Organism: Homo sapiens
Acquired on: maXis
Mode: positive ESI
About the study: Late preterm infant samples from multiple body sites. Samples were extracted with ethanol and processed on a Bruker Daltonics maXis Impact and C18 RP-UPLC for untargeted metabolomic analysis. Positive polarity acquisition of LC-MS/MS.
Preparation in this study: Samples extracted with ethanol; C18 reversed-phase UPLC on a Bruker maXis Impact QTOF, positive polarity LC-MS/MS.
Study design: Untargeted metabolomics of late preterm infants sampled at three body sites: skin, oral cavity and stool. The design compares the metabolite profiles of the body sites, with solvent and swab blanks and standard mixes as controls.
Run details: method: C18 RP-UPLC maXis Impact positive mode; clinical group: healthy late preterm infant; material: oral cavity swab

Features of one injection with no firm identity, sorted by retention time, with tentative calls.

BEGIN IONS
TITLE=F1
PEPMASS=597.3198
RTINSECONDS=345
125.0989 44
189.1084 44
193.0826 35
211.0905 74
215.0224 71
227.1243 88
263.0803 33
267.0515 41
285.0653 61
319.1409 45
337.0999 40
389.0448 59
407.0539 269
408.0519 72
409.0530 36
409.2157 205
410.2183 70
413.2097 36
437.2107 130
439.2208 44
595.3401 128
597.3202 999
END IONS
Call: Ion formula C29H50NaO11+; adduct and structure open. This scan alone may not settle the call.

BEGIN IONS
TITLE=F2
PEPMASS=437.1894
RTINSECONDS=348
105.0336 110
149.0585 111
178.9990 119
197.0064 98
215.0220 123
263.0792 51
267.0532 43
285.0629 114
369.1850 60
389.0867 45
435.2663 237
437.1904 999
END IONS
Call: Tentative composition C24H30NaO6+. This scan alone may not settle the call.

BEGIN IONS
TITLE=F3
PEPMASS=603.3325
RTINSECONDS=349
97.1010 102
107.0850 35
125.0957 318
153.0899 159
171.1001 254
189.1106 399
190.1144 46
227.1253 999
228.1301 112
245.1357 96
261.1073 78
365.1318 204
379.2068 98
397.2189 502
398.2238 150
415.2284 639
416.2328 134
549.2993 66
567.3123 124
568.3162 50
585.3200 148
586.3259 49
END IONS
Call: Tentative composition C30H51O12+. This ion alone may not settle the call.

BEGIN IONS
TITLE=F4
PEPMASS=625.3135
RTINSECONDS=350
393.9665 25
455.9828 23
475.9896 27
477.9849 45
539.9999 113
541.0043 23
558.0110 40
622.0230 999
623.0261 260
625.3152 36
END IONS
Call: Tentative composition C30H50NaO12+. This scan alone may not settle the call. Much of the strong signal is not assigned to this ion.

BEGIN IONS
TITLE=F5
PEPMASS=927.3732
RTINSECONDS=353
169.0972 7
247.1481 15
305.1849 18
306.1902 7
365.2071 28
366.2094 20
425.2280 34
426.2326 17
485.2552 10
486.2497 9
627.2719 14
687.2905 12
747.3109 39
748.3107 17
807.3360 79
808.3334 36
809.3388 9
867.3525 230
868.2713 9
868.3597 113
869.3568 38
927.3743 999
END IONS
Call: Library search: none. No confident formula. Precursor loses C2H4O2 to 867.3525, C6H12O6 to 747.3109.

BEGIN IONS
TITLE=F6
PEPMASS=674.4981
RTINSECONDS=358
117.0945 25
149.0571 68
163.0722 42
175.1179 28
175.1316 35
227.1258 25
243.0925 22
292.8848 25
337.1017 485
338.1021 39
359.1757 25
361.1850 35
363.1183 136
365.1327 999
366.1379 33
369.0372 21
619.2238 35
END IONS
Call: Tentative composition C33H72NO12+.

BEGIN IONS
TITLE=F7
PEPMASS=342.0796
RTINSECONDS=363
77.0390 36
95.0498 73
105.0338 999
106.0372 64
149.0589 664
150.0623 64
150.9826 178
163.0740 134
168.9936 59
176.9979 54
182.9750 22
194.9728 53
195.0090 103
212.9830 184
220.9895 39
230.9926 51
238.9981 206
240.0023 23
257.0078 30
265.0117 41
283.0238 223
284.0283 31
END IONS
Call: Reads as calcium adduct ion (CaC17H19N2OCl+).

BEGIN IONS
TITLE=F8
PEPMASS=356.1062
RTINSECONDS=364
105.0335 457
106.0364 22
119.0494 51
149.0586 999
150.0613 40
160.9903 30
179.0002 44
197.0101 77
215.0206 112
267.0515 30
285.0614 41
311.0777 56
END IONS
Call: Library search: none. Tentative formulas, best first: C15H19FN3O4S+ 0.55. If right, neutral C15H18FN3O4S, [M+H]+.

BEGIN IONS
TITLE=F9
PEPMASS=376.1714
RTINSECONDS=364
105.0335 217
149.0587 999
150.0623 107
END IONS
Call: [M+NH4]+ of C20H22O6, probably Triethylene glycol dibenzoate, O=C(OCCOCCOCCOC(=O)c1ccccc1)c1ccccc1. Likely class: Benzene and substituted derivatives. This scan alone may not settle the call.
Chance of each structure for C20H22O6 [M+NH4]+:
  Triethylene glycol dibenzoate, O=C(OCCOCCOCCOC(=O)c1ccccc1)c1ccccc1: 88%
  none of these: 12%

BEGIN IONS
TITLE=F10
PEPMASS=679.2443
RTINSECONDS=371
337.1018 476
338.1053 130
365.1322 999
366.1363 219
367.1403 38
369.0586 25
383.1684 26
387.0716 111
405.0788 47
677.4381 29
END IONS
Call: Tentative composition C38H40NaO10+. This ion alone may not settle the call.

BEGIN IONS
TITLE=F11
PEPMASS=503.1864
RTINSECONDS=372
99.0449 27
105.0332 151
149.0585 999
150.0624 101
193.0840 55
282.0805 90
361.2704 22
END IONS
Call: Likely formula C26H30O10 ([M+H]+, ion C26H31O10+). This scan alone may not settle the call.
Chance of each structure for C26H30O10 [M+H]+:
  O=C(CCC(=O)OCCOCCOC(=O)c1ccccc1)OCCOCCOC(=O)c1ccccc1 (in silico): 18%
  none of these: 82%

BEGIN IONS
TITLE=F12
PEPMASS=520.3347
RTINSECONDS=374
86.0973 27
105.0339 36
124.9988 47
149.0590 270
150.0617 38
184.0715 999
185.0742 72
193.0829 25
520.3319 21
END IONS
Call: Likely formula C26H50NO7P ([M+H]+, ion C26H51NO7P+). Likely class: Glycerophospholipids. This scan alone may not settle the call.

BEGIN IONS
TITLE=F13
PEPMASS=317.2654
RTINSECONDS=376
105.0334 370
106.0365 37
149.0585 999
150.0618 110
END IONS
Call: Ion formula C18H37O4+; adduct and structure open. This scan alone may not settle the call.

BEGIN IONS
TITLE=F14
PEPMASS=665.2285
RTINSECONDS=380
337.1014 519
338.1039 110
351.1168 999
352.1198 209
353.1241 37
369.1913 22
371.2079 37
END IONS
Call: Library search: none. Tentative formulas, best first: C28H41O18+ 0.47.

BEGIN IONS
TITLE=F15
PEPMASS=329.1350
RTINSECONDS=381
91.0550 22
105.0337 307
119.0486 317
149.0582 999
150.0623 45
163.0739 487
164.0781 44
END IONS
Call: Likely formula C19H20O5 ([M+H]+, ion C19H21O5+). This scan alone may not settle the call.
Chance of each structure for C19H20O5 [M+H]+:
  2-(2-benzoyloxyethoxy)ethyl 4-methylbenzoate, Cc1ccc(C(=O)OCCOCCOC(=O)c2ccccc2)cc1: 43%
  none of these: 57%

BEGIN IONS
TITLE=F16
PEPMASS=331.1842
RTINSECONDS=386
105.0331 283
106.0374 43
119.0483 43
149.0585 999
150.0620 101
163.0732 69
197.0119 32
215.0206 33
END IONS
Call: Tentatively 2-(2-heptoxyethoxy)ethyl benzoate, CCCCCCCOCCOCCOC(=O)c1ccccc1 (C18H28O4, [M+Na]+).
Chance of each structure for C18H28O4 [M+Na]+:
  2-(2-heptoxyethoxy)ethyl benzoate, CCCCCCCOCCOCCOC(=O)c1ccccc1: 58%
  none of these: 42%

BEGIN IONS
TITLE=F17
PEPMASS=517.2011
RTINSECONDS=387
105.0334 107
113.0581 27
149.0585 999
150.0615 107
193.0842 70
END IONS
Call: Tentative composition C27H33O10+. This ion alone may not settle the call.

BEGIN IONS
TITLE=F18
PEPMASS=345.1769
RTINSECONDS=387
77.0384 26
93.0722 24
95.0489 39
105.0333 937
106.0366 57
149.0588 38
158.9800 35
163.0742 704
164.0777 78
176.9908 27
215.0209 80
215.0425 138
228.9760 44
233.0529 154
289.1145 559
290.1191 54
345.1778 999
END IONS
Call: Tentative composition C15H31NaO5P+. Likely class: Organic phosphonic acids and derivatives. This scan alone may not settle the call.
Chance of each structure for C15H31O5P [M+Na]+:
  butyl 3-dibutoxyphosphorylpropanoate, CCCCOC(=O)CCP(=O)(OCCCC)OCCCC: 29%
  butyl 2-dibutoxyphosphorylpropanoate, CCCCOC(=O)C(C)P(=O)(OCCCC)OCCCC: 4%
  none of these: 67%

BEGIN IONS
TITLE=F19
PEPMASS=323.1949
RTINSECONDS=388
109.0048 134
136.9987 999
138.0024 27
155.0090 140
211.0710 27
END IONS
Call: Tentative composition C15H32O5P+. This scan alone may not settle the call.
Chance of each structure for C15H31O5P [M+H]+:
  butyl 3-dibutoxyphosphorylpropanoate, CCCCOC(=O)CCP(=O)(OCCCC)OCCCC: 31%
  none of these: 69%

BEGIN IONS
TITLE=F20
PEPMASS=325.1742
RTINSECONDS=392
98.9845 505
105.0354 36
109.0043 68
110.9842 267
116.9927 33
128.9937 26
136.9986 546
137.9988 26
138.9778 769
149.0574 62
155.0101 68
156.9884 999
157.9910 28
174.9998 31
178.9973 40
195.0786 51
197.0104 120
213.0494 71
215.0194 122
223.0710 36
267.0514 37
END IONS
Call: Likely formula C14H29O6P ([M+H]+, ion C14H30O6P+). This scan alone may not settle the call.

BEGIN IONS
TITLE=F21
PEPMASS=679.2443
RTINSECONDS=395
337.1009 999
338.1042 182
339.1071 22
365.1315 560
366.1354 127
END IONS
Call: Tentative composition C38H40NaO10+. This ion alone may not settle the call.

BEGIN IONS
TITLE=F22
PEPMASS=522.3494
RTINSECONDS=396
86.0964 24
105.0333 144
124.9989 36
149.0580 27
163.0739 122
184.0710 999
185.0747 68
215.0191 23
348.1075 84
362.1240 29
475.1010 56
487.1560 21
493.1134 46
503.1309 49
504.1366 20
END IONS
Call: Ion formula C26H53NO7P+; adduct and structure open. This scan alone may not settle the call.
